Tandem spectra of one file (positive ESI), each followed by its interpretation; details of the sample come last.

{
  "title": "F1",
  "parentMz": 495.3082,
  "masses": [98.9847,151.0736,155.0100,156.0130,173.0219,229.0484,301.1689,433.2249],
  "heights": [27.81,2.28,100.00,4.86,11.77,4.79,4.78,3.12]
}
C24H48O8P+; most likely C24H47O8P as [M+H]+. No structure assigned. It comes off at 422 s.
Peak formulas, by exact mass: 98.9847 = H4O4P+; 155.0100 = C3H8O5P+

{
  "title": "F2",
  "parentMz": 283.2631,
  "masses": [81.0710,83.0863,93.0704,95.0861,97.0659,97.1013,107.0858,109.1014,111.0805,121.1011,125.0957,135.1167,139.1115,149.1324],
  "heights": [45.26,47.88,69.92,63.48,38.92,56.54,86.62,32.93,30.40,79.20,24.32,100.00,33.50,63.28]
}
C18H35O2+; most likely C18H34O2 as [M+H]+. No structure assigned. It comes off at 432 s.
Peak formulas, by exact mass: 83.0863 = C6H11+; 93.0704 = C7H9+ loss of C11H26O2; 95.0861 = C7H11+ loss of C11H24O2; 97.1013 = C7H13+ loss of C11H22O2; 107.0858 = C8H11+ loss of C10H24O2; 109.1014 = C8H13+ loss of C10H22O2; 111.0805 = C7H11O+ loss of C11H24O; 121.1011 = C9H13+ loss of C9H22O2; 125.0957 = C8H13O+ loss of C10H22O; 135.1167 = C10H15+ loss of C8H20O2; 139.1115 = C9H15O+ loss of C9H20O; 149.1324 = C11H17+ loss of C7H18O2

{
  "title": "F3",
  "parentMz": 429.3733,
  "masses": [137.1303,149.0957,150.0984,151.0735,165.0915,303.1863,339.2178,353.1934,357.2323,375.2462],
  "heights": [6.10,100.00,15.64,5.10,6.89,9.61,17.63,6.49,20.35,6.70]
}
Tentative composition C29H49O2+. A better scan would help confirm this. It comes off at 428 s.
Peak formulas, by exact mass: 149.0957 = C10H13O+; 165.0915 = C10H13O2+

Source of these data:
Organism: Mus musculus
Mass spectrometer: impact
Run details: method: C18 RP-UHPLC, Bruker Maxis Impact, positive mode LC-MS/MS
